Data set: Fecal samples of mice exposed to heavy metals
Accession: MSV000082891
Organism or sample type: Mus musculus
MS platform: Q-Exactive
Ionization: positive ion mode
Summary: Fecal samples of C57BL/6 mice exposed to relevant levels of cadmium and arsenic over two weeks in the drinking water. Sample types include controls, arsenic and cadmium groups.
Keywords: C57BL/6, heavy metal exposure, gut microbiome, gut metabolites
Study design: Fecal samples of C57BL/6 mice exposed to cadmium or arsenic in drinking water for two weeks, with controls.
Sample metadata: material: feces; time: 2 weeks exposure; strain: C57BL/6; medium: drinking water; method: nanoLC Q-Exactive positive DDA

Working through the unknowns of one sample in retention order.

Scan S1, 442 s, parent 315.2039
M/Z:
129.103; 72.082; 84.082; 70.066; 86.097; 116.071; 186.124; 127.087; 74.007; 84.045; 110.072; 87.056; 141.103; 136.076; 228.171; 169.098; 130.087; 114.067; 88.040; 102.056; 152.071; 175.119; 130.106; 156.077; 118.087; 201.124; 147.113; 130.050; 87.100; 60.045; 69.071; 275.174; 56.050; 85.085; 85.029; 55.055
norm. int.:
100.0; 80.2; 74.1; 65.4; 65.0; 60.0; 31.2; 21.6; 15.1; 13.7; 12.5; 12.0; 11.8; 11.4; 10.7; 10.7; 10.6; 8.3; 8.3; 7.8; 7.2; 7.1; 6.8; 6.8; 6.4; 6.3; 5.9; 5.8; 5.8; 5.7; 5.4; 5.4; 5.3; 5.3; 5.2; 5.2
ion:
C6H13N2O+ (loss of C8H14N2O3); C4H10N+; C5H10N+; C4H8N+; C5H12N+; C5H10NO2+ (loss of C9H17N3O2); C8H16N3O2+ (loss of C6H11NO2); C6H11N2O+ (loss of C8H16N2O3); -; C4H6NO+; C5H8N3+; C3H7N2O+; C7H13N2O+ (loss of C7H14N2O3); C8H10NO+ (loss of C6H17N3O3); C11H22N3O2+ (loss of C3H5NO2); C8H13N2O2+ (loss of C6H14N2O2); C6H12NO2+ (loss of C8H15N3O2); C4H8N3O+; C3H6NO2+; C4H8NO2+; C8H10NO2+ (loss of C6H17N3O2); C6H15N4O2+ (loss of C8H12O2); -; C6H10N3O2+ (loss of C8H17NO2); C5H12NO2+ (loss of C9H15N3O2); C9H17N2O3+ (loss of C5H10N2O); C6H15N2O2+ (loss of C8H12N2O2); C5H8NO3+ (loss of C9H19N3O); -; C2H6NO+; C5H9+; -; C3H6N+; -; C4H5O2+; C4H7+
What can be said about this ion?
Best ion formula, uncertain: C14H27N4O4+. The call may need more than this one scan.

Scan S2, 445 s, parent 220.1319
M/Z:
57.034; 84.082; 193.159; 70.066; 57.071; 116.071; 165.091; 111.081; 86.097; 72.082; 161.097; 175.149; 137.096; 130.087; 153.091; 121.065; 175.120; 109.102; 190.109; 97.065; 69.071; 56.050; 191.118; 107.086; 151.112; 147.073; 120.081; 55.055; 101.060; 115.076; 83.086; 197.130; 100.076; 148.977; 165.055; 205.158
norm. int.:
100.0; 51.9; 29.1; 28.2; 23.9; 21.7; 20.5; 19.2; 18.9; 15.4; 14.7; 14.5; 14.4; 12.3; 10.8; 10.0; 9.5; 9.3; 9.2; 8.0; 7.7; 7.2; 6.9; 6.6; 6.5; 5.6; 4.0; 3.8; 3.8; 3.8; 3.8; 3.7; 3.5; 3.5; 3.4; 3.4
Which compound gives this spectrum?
Small ions: 116.071 C5H10NO2+, 111.081 C7H11O+, 109.102 C8H13+, 107.086 C8H11+, 97.065 C6H9O+, 86.097 C5H12N+, 84.082 C5H10N+, 72.082 C4H10N+, 70.066 C4H8N+, 69.071 C5H9+, 57.071 C4H9+, 57.034 C3H5O+, 56.050 C3H6N+.

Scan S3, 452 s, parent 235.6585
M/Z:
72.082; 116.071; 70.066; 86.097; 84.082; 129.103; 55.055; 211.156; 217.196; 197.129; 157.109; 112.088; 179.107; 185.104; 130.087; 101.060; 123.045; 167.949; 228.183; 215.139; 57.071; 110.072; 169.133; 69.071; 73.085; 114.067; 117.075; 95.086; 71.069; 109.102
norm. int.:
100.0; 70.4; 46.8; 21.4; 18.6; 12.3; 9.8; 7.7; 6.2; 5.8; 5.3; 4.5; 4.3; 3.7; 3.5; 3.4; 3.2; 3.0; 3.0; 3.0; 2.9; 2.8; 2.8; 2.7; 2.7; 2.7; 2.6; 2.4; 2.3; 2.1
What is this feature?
Unknown.

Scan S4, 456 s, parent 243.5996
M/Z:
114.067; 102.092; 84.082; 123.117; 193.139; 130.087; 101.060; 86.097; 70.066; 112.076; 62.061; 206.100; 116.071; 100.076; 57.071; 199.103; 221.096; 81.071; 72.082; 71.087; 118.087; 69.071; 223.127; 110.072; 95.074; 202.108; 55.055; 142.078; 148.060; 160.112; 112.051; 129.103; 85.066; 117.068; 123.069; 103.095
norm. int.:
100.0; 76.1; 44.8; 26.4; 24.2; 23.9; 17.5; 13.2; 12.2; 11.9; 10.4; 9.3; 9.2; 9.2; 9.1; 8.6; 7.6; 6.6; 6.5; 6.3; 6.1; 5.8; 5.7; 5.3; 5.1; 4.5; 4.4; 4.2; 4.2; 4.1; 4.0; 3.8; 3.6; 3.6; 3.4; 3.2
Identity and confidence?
Unknown.

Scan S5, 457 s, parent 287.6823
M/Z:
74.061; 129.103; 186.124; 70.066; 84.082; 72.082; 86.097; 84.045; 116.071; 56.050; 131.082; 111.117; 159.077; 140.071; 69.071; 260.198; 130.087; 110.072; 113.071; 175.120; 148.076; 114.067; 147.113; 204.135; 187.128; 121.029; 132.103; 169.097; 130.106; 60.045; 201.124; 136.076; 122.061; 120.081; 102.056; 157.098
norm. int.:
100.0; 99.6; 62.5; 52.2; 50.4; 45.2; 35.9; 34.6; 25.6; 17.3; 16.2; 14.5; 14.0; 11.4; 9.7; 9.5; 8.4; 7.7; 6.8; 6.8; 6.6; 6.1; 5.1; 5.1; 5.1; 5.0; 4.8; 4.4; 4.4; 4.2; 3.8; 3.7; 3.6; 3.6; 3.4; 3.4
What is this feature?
Small ions: 86.097 C5H12N+, 84.082 C5H10N+, 84.045 C4H6NO+, 74.061 C3H8NO+, 72.082 C4H10N+, 70.066 C4H8N+, 69.071 C5H9+, 56.050 C3H6N+.

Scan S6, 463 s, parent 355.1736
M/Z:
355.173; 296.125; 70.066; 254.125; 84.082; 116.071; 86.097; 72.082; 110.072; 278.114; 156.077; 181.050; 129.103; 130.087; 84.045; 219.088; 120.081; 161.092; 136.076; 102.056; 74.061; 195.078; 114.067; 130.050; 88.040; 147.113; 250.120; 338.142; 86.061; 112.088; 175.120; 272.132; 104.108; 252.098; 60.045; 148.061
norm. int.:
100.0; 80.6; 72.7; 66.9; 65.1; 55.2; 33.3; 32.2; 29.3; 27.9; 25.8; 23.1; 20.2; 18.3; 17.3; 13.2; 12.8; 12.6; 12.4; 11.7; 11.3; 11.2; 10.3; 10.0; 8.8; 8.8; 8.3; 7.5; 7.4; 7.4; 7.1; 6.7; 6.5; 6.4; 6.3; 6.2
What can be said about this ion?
Tentative formulas, best first: C14H23N6O5+, score 0.13. Small ions: 161.092 C6H13N2O3+, 156.077 C6H10N3O2+, 147.113 C6H15N2O2+, 130.087 C6H12NO2+, 130.050 C5H8NO3+, 120.081 C8H10N+, 116.071 C5H10NO2+, 104.108 C5H14NO+, 102.056 C4H8NO2+, 88.040 C3H6NO2+, 86.097 C5H12N+, 86.061 C4H8NO+, 84.082 C5H10N+, 84.045 C4H6NO+, 74.061 C3H8NO+, 72.082 C4H10N+, 70.066 C4H8N+, 60.045 C2H6NO+.

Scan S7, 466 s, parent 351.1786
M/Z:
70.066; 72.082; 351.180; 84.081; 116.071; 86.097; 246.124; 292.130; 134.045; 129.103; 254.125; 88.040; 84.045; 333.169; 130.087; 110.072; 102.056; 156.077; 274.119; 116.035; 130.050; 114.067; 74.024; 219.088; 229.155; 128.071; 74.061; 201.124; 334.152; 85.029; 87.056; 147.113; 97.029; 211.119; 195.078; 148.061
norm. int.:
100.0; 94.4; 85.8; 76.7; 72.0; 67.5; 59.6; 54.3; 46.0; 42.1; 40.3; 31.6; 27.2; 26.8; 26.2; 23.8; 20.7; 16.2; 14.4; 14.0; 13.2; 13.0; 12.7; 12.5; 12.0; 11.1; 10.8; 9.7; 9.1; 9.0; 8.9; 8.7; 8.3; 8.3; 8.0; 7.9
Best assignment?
Tentative formulas, best first: C15H23N6O4+, score 0.48. Precursor loses H2O to 333.169. Small ions: 156.077 C6H10N3O2+, 147.113 C6H15N2O2+, 130.050 C5H8NO3+, 116.071 C5H10NO2+, 116.035 C4H6NO3+, 114.067 C4H8N3O+, 102.056 C4H8NO2+, 97.029 C5H5O2+, 88.040 C3H6NO2+, 87.056 C3H7N2O+, 86.097 C5H12N+, 85.029 C4H5O2+, 84.081 C5H10N+, 84.045 C4H6NO+, 74.061 C3H8NO+, 74.024 C2H4NO2+, 72.082 C4H10N+, 70.066 C4H8N+.

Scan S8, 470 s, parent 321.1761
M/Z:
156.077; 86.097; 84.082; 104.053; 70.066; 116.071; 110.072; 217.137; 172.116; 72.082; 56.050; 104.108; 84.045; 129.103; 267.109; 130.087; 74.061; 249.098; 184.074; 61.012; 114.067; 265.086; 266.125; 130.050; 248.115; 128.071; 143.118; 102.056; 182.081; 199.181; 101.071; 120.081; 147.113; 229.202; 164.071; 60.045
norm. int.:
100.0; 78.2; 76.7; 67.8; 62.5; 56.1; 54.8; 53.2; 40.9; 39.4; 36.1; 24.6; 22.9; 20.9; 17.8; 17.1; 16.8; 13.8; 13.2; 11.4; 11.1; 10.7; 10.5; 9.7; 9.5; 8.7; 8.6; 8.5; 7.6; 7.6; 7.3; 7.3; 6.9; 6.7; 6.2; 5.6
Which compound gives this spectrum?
Small ions: 156.077 C6H10N3O2+, 147.113 C6H15N2O2+, 130.050 C5H8NO3+, 120.081 C8H10N+, 116.071 C5H10NO2+, 114.067 C4H8N3O+, 110.072 C5H8N3+, 104.108 C5H14NO+, 102.056 C4H8NO2+, 101.071 C4H9N2O+, 86.097 C5H12N+, 84.082 C5H10N+, 84.045 C4H6NO+, 74.061 C3H8NO+, 72.082 C4H10N+, 70.066 C4H8N+, 60.045 C2H6NO+, 56.050 C3H6N+.

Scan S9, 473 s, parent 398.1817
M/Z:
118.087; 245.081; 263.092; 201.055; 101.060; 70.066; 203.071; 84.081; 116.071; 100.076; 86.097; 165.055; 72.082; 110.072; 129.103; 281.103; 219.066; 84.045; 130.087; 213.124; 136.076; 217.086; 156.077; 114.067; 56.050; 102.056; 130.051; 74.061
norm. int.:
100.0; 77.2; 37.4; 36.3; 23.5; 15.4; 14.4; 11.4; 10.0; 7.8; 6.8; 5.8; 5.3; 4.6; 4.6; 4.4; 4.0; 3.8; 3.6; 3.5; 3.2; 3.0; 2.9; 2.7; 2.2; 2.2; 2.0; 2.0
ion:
-; -; C14H15O5+ (loss of C5H13NO3); C12H9O3+ (loss of C7H19NO5); C5H9O2+; -; C12H11O3+ (loss of C7H17NO5); -; -; -; -; C9H9O3+; -; -; -; C14H17O6+ (loss of C5H11NO2); C12H11O4+ (loss of C7H17NO4); -; -; -; -; -; -; -; -; -; -; -
Best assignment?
Best ion formula, uncertain: C19H28NO8+.

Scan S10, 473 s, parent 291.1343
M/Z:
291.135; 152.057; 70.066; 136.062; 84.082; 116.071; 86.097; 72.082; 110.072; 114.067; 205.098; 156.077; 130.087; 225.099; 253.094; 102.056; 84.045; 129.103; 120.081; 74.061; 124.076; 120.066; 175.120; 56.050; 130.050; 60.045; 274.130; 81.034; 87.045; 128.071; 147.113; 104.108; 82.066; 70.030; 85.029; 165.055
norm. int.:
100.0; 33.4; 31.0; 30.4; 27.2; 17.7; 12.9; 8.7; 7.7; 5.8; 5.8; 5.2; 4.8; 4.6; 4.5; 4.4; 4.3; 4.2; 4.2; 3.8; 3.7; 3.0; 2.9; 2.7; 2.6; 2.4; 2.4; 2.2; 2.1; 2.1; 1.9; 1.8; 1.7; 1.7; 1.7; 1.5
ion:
C15H19N2O4+ precursor; -; C4H8N+; -; C5H10N+; C5H10NO2+ (loss of C10H9NO2); C5H12N+; C4H10N+; -; -; C11H13N2O2+ (loss of C4H6O2); -; C6H12NO2+ (loss of C9H7NO2); -; -; C4H8NO2+ (loss of C11H11NO2); C4H6NO+; C6H13N2O+ (loss of C9H6O3); C8H10N+ (loss of C7H9NO4); C3H8NO+; C7H10NO+ (loss of C8H9NO3); C4H10NO3+ (loss of C11H9NO); -; C3H6N+; C5H8NO3+ (loss of C10H11NO); C2H6NO+; -; C5H5O+; C4H7O2+; C6H10NO2+ (loss of C9H9NO2); -; C5H14NO+ (loss of C10H5NO3); C5H8N+; C3H4NO+; C4H5O2+; C9H9O3+ (loss of C6H10N2O)
What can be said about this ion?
Best ion formula, uncertain: C15H19N2O4+.

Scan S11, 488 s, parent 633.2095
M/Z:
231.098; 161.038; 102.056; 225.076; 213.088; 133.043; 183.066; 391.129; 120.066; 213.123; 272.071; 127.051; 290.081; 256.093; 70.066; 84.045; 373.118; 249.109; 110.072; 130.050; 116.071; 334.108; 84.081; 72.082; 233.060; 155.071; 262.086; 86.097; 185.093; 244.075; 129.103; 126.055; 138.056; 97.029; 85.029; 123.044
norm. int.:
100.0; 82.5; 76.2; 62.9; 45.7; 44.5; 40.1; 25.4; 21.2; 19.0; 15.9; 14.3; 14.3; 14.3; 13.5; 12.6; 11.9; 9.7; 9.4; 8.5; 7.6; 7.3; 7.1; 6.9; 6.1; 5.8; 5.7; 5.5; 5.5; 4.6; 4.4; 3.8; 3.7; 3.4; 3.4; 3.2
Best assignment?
Small ions: 130.050 C5H8NO3+, 127.051 C5H7N2O2+, 120.066 C4H10NO3+, 116.071 C5H10NO2+, 102.056 C4H8NO2+, 86.097 C5H12N+, 84.081 C5H10N+, 84.045 C4H6NO+, 72.082 C4H10N+, 70.066 C4H8N+.

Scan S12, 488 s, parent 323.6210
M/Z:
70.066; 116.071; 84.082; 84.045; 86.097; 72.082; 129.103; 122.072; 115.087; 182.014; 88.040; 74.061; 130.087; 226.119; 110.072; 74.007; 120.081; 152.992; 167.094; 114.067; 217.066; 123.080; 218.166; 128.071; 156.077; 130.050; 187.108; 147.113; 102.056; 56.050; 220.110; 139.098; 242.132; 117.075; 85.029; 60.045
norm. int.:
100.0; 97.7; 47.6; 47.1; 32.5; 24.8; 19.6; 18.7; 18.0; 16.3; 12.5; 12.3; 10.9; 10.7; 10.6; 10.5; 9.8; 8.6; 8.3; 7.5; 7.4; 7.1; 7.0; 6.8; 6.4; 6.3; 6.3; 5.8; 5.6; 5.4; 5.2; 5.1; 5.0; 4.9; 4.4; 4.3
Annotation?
Small ions: 122.072 C6H8N3+, 120.081 C8H10N+, 116.071 C5H10NO2+, 115.087 C5H11N2O+, 114.067 C4H8N3O+, 102.056 C4H8NO2+, 88.040 C3H6NO2+, 86.097 C5H12N+, 84.082 C5H10N+, 84.045 C4H6NO+, 74.061 C3H8NO+, 72.082 C4H10N+, 70.066 C4H8N+, 56.050 C3H6N+.

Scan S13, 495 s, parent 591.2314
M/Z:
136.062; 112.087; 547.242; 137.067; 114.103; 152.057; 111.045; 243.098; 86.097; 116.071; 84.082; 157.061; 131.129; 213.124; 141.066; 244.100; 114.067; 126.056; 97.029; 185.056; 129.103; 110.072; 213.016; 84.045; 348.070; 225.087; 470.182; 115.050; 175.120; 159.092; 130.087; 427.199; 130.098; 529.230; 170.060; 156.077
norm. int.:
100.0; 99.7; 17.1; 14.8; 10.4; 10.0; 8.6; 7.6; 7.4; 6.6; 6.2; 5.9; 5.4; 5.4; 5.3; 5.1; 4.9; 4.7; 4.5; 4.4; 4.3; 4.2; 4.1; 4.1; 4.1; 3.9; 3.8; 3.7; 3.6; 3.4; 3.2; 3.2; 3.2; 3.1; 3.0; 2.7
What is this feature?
Precursor loses CO2 to 547.242. Small ions: 157.061 C6H9N2O3+, 141.066 C6H9N2O2+, 131.129 C5H15N4+, 116.071 C5H10NO2+, 114.103 C5H12N3+, 112.087 C5H10N3+, 111.045 C6H7O2+, 86.097 C5H12N+, 84.082 C5H10N+.

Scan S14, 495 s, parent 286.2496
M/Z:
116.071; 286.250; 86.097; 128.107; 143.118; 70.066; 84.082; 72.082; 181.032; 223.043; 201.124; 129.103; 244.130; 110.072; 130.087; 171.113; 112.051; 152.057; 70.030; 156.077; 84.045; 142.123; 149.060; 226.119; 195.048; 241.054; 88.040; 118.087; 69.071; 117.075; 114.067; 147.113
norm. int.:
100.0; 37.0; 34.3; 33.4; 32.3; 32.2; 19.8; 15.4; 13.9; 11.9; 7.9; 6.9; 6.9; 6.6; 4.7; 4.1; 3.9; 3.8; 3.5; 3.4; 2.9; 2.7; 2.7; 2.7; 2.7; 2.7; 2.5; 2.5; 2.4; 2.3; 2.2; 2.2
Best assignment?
Tentative formulas, best first: C15H32N3O2+, score 0.32. Small ions: 116.071 C5H10NO2+, 86.097 C5H12N+, 84.082 C5H10N+, 72.082 C4H10N+, 70.066 C4H8N+.

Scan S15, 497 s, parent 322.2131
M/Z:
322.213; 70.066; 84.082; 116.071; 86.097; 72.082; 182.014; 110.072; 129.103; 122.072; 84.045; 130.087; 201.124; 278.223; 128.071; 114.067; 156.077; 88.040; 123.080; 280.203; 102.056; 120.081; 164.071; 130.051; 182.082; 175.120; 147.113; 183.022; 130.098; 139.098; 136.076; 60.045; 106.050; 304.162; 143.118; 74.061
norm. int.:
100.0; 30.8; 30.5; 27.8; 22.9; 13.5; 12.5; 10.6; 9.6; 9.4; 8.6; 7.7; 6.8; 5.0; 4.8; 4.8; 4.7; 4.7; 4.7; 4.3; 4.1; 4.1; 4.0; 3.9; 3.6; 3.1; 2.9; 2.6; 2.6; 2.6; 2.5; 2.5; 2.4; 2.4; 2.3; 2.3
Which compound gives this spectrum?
Tentative formulas, best first: C17H28N3O3+, score 0.65. Top candidate: [M+H]+ of C17H27N3O3. Under C17H28N3O3+: peaks explained: 280.203 C15H26N3O2+, 278.223 C16H28N3O+, 201.124 C9H17N2O3+, 182.082 C9H12NO3+, 164.071 C9H10NO2+, 156.077 C6H10N3O2+, 147.113 C6H15N2O2+, 143.118 C7H15N2O+, 136.076 C8H10NO+, 130.098 C5H12N3O+, 130.087 C6H12NO2+, 130.051 C5H8NO3+, 129.103 C6H13N2O+, 128.071 C6H10NO2+, 122.072 C6H8N3+, 120.081 C8H10N+, 116.071 C5H10NO2+, 114.067 C4H8N3O+, 110.072 C5H8N3+, 106.050 C3H8NO3+, 102.056 C4H8NO2+, 88.040 C3H6NO2+, 86.097 C5H12N+, 84.082 C5H10N+, 84.045 C4H6NO+, 74.061 C3H8NO+, 72.082 C4H10N+, 70.066 C4H8N+, 60.045 C2H6NO+. Precursor loses C2H2O to 280.203, CO2 to 278.223.
